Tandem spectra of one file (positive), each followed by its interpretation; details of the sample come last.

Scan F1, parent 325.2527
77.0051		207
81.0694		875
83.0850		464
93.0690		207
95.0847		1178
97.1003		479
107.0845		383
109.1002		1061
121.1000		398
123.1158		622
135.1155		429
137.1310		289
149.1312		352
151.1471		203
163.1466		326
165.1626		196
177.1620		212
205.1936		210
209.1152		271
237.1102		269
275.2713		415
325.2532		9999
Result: Best ion formula, uncertain: C20H37OS+. Observed at 6.2 min.
Peak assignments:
  77.0051: C2H5OS+
  81.0694: C6H9+
  83.0850: C6H11+
  93.0690: C7H9+
  95.0847: C7H11+
  97.1003: C7H13+
  107.0845: C8H11+
  109.1002: C8H13+
  121.1000: C9H13+
  123.1158: C9H15+
  135.1155: C10H15+
  137.1310: C10H17+
  149.1312: C11H17+
  151.1471: C11H19+
  163.1466: C12H19+
  165.1626: C12H21+
  177.1620: C13H21+
  205.1936: C15H25+
  275.2713: C20H35+ loss of H2OS
  325.2532: C20H37OS+ (precursor)

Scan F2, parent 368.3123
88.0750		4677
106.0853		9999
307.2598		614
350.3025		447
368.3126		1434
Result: Likely the lipid FA 18:2 amide of diethanolamine (C22H41NO3, [M+H]+). Observed at 5.5 min.
Peak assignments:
  88.0750: C4H10NO+
  106.0853: C4H12NO2+
  307.2598: C20H35O2+ loss of C2H7NO
  350.3025: C22H40NO2+ loss of H2O
  368.3126: C22H42NO3+ (precursor)

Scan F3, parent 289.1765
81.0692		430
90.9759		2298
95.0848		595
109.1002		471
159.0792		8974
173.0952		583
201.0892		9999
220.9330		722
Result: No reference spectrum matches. Ranked ion formulas (unconfirmed): C18H25O3+, score 0.27. By mass alone: 95.0848 C7H11+. Observed at 4.8 min.

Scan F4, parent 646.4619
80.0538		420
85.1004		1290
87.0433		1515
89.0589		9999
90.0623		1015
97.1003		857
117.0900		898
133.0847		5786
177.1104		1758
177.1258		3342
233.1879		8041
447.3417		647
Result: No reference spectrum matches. No formula scored well. By mass alone: 133.0847 C6H13O3+, 117.0900 C6H13O2+, 97.1003 C7H13+, 89.0589 C4H9O2+, 87.0433 C4H7O2+, 85.1004 C6H13+. Observed at 6.6 min.

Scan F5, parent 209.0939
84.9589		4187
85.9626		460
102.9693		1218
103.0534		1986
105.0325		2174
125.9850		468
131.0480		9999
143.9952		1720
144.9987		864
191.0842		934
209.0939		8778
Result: [M+H]+ of C15H12O; best candidate, uncertain: Chalcone, O=C(C=Cc1ccccc1)c1ccccc1. Observed at 5.3 min.
Structure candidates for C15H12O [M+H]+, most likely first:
  Chalcone, O=C(C=Cc1ccccc1)c1ccccc1 0.59
  3,3-diphenylprop-1-en-1-one, O=C=CC(c1ccccc1)c1ccccc1 0.05
  none of these 0.36
Peak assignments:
  103.0534: C8H7+
  105.0325: C7H5O+
  131.0480: C9H7O+ loss of C6H6
  191.0842: C15H11+ loss of H2O
  209.0939: C15H13O+ (precursor)

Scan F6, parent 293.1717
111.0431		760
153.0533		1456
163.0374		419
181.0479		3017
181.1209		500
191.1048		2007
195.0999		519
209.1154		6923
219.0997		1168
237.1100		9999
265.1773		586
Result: C17H25O4+; most likely C17H24O4 as [M+H]+. No structure assigned. Observed at 4.9 min.
Peak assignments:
  111.0431: C6H7O2+
  153.0533: C8H9O3+
  163.0374: C9H7O3+
  181.0479: C9H9O4+
  181.1209: C11H17O2+
  191.1048: C12H15O2+
  195.0999: C11H15O3+ loss of C6H10O
  209.1154: C12H17O3+ loss of C5H8O
  219.0997: C13H15O3+ loss of C4H10O
  237.1100: C13H17O4+ loss of C4H8
  265.1773: C16H25O3+ loss of CO

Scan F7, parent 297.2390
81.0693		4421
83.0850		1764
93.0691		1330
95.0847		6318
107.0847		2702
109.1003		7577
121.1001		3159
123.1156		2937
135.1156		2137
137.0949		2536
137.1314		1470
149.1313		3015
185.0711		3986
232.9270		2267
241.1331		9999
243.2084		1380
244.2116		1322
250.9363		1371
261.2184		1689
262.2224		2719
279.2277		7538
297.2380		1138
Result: Composition C18H33O3+; not identified further. Observed at 5.1 min.
Peak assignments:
  81.0693: C6H9+
  83.0850: C6H11+
  93.0691: C7H9+
  95.0847: C7H11+
  107.0847: C8H11+
  109.1003: C8H13+
  121.1001: C9H13+
  123.1156: C9H15+
  135.1156: C10H15+
  137.0949: C9H13O+
  137.1314: C10H17+
  149.1313: C11H17+
  243.2084: C18H27+ loss of 3 H2O
  261.2184: C18H29O+ loss of 2 H2O
  297.2380: C18H33O3+ (precursor)

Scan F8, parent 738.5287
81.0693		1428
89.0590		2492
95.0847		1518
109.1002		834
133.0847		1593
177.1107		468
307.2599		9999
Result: [M+NH4]+ of C38H72O12; a weak lead is CCCCCC=CCC=CCCCCCCCC(=O)OCCOCCOCCOCCOCCOCCOCCOCCOCCOCCO or something close to it. Observed at 6.3 min.
Structure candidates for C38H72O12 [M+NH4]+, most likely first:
  CCCCCC=CCC=CCCCCCCCC(=O)OCCOCCOCCOCCOCCOCCOCCOCCOCCOCCO 0.66
  none of these 0.34
Peak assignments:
  81.0693: C6H9+
  89.0590: C4H9O2+
  95.0847: C7H11+
  109.1002: C8H13+
  133.0847: C6H13O3+
  177.1107: C8H17O4+
  307.2599: C20H35O2+

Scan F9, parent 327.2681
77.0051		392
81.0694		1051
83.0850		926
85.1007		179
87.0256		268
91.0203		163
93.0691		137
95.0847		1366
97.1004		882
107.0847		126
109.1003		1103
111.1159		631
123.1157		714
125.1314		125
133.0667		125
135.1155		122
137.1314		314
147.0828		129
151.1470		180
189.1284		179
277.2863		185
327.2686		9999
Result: Best ion formula, uncertain: C20H39OS+. Observed at 6.6 min.
Peak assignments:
  77.0051: C2H5OS+
  81.0694: C6H9+
  83.0850: C6H11+
  85.1007: C6H13+
  87.0256: C4H7S+
  91.0203: C3H7OS+
  93.0691: C7H9+
  95.0847: C7H11+
  97.1004: C7H13+
  107.0847: C8H11+
  109.1003: C8H13+
  111.1159: C8H15+
  123.1157: C9H15+
  125.1314: C9H17+
  133.0667: C6H13OS+
  135.1155: C10H15+
  137.1314: C10H17+
  147.0828: C7H15OS+
  151.1470: C11H19+
  189.1284: C10H21OS+
  277.2863: C20H37+ loss of H2OS
  327.2686: C20H39OS+ (precursor)

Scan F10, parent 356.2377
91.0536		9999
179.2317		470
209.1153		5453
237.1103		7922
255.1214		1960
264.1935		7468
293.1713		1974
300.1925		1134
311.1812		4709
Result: Best ion formula, uncertain: C17H35NNaO5+. Another ion of the same compound would help confirm this. Observed at 4.2 min.
Peak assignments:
  91.0536: C7H7+
  264.1935: C16H26NO2+ loss of CH9NaO3
  311.1812: C15H28NaO5+ loss of C2H7N

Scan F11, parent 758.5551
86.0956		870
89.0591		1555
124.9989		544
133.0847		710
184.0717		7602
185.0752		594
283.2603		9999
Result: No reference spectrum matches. No formula scored well. By mass alone: 133.0847 C6H13O3+, 89.0591 C4H9O2+, 86.0956 C5H12N+. Observed at 6.6 min.

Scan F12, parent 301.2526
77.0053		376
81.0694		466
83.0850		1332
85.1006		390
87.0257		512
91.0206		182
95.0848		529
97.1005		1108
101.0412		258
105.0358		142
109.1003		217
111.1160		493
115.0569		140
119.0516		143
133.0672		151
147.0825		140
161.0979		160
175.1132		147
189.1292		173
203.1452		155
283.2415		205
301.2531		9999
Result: C18H37OS+; most likely C18H36OS as [M+H]+. No structure assigned. Observed at 6.3 min.
Peak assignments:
  77.0053: C2H5OS+
  81.0694: C6H9+
  83.0850: C6H11+
  85.1006: C6H13+
  87.0257: C4H7S+
  91.0206: C3H7OS+
  95.0848: C7H11+
  97.1005: C7H13+
  101.0412: C5H9S+
  105.0358: C4H9OS+
  109.1003: C8H13+
  111.1160: C8H15+
  115.0569: C6H11S+
  119.0516: C5H11OS+
  133.0672: C6H13OS+
  147.0825: C7H15OS+
  161.0979: C8H17OS+
  175.1132: C9H19OS+
  189.1292: C10H21OS+
  203.1452: C11H23OS+ loss of C7H14
  301.2531: C18H37OS+ (precursor)

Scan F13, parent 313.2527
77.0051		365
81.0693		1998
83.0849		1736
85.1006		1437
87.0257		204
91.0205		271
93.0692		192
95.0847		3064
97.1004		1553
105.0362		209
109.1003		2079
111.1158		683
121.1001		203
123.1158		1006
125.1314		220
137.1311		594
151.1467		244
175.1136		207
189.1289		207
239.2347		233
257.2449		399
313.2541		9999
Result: Best ion formula, uncertain: C19H37OS+. Observed at 6.3 min.
Peak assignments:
  77.0051: C2H5OS+
  81.0693: C6H9+
  83.0849: C6H11+
  85.1006: C6H13+
  87.0257: C4H7S+
  91.0205: C3H7OS+
  93.0692: C7H9+
  95.0847: C7H11+
  97.1004: C7H13+
  105.0362: C4H9OS+
  109.1003: C8H13+
  111.1158: C8H15+
  121.1001: C9H13+
  123.1158: C9H15+
  125.1314: C9H17+
  137.1311: C10H17+
  151.1467: C11H19+
  175.1136: C9H19OS+
  189.1289: C10H21OS+
  239.2347: C16H31O+ loss of C3H6S
  313.2541: C19H37OS+ (precursor)

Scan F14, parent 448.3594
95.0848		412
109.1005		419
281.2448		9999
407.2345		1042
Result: Best ion formula, uncertain: C24H50NO6+. Another ion of the same compound would help confirm this. Much of the strong signal is not assigned to this ion. Observed at 6.3 min.

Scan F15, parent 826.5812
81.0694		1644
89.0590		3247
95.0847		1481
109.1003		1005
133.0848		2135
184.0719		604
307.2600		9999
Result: C42H84NO14+; most likely C42H80O14 as [M+NH4]+. No structure assigned. Observed at 6.3 min.
Structure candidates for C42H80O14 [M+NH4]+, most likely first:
  CCCCCC=CCC=CCCCCCCCC(=O)OCCOCCOCCOCCOCCOCCOCCOCCOCCOCCOCCOCCO (in silico) 0.18
  none of these 0.82
Peak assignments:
  81.0694: C6H9+
  89.0590: C4H9O2+
  95.0847: C7H11+
  109.1003: C8H13+
  133.0848: C6H13O3+
  307.2600: C20H35O2+

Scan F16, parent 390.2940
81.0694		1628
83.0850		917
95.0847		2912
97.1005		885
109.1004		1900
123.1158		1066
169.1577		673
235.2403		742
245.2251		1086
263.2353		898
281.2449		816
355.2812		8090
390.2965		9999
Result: Tentatively the lipid FA 18:2 amide of diethanolamine (C22H41NO3, [M+Na]+). Another ion of the same compound would help confirm this. Observed at 5.6 min.
Peak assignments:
  81.0694: C6H9+
  83.0850: C6H11+
  95.0847: C7H11+
  97.1005: C7H13+
  109.1004: C8H13+
  123.1158: C9H15+
  169.1577: C11H21O+
  235.2403: C17H31+
  245.2251: C18H29+
  263.2353: C18H31O+
  281.2449: C18H33O2+
  390.2965: C22H41NNaO3+ (precursor)

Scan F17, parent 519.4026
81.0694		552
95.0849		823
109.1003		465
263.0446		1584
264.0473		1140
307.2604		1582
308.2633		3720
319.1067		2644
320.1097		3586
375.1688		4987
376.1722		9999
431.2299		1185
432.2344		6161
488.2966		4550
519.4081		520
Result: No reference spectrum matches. No formula scored well. By mass alone: 95.0849 C7H11+, 81.0694 C6H9+. Observed at 6.4 min.

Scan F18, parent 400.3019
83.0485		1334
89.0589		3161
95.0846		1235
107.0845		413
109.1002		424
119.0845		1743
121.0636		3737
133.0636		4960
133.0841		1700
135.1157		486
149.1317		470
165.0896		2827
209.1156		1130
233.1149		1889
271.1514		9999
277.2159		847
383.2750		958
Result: [M+NH4]+ of C22H38O5; best candidate, uncertain: Triton X-45(n=4), CC(C)(C)CC(C)(C)c1ccc(OCCOCCOCCOCCO)cc1. Likely class: Benzene and substituted derivatives. Observed at 5.3 min.
Structure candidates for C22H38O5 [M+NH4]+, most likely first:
  Triton X-45(n=4), CC(C)(C)CC(C)(C)c1ccc(OCCOCCOCCOCCO)cc1 0.52
  none of these 0.48
Peak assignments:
  83.0485: C5H7O+
  95.0846: C7H11+
  107.0845: C8H11+
  109.1002: C8H13+
  119.0845: C9H11+
  121.0636: C8H9O+
  133.0636: C9H9O+
  135.1157: C10H15+
  149.1317: C11H17+
  165.0896: C10H13O2+
  209.1156: C12H17O3+
  271.1514: C14H23O5+
  383.2750: C22H39O5+ loss of NH3

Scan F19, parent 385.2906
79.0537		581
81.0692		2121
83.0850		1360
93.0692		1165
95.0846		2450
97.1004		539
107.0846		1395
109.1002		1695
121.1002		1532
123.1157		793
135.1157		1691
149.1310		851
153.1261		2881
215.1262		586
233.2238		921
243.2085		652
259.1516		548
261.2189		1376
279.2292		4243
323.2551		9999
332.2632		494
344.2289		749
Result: C22H41O5+; most likely C22H40O5 as [M+H]+. No structure assigned. Observed at 5.6 min.
Structure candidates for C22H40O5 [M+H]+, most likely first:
  CCCCCCCC=CC(=O)CCCCCCCC(=O)OCCOCCO (in silico) 0.09
  CCCCCC=CCC1OC1CCCCCCCC(=O)OCCOCCO (in silico) 0.04
  none of these 0.87
Peak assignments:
  79.0537: C6H7+
  81.0692: C6H9+
  83.0850: C6H11+
  93.0692: C7H9+
  95.0846: C7H11+
  97.1004: C7H13+
  107.0846: C8H11+
  109.1002: C8H13+
  121.1002: C9H13+
  123.1157: C9H15+
  135.1157: C10H15+
  149.1310: C11H17+
  153.1261: C10H17O+
  215.1262: C11H19O4+
  233.2238: C17H29+
  259.1516: C13H23O5+
  279.2292: C18H31O2+
  323.2551: C20H35O3+ loss of C2H6O2

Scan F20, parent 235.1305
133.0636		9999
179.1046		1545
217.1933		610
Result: C14H19O3+; most likely C14H18O3 as [M+H]+. No structure assigned. Observed at 5.2 min.
Peak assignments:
  133.0636: C9H9O+
  179.1046: C11H15O2+ loss of C3H4O

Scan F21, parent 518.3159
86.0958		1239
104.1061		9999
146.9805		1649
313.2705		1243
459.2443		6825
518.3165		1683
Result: Likely the lipid LPC 16:0 (C24H50NO7P, [M+Na]+). Observed at 5.0 min.
Peak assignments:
  86.0958: C5H12N+
  104.1061: C5H14NO+
  146.9805: C2H5NaO4P+
  313.2705: C19H37O3+
  459.2443: C21H41NaO7P+ loss of C3H9N
  518.3165: C24H50NNaO7P+ (precursor)

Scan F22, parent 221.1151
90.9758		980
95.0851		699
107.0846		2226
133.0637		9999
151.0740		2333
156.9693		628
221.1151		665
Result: C13H17O3+; most likely C13H16O3 as [M+H]+. No structure assigned. Likely class: Benzene and substituted derivatives. Observed at 5.8 min.
Structure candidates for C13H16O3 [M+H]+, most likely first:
  Cc1cc(C)cc(C(=O)OCC=CCO)c1 (in silico) 0.05
  Cc1ccc(C(=O)OCC=CCO)c(C)c1 (in silico) 0.05
  Cc1cccc(C(=O)OCC=CCO)c1C (in silico) 0.04
  none of these 0.86
Peak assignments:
  95.0851: C7H11+
  107.0846: C8H11+
  133.0637: C9H9O+ loss of C4H8O2
  151.0740: C9H11O2+ loss of C4H6O
  221.1151: C13H17O3+ (precursor)

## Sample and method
Organism: Homo sapiens
Mass spectrometer: Q Exactive
Preparation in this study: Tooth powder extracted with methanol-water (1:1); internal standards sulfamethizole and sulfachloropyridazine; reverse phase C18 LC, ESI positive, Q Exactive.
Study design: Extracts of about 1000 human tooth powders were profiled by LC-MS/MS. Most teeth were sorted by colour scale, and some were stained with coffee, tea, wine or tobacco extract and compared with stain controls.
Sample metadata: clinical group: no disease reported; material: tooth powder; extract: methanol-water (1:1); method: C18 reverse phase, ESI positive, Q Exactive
Dataset: phase2 1000 teeth
Repository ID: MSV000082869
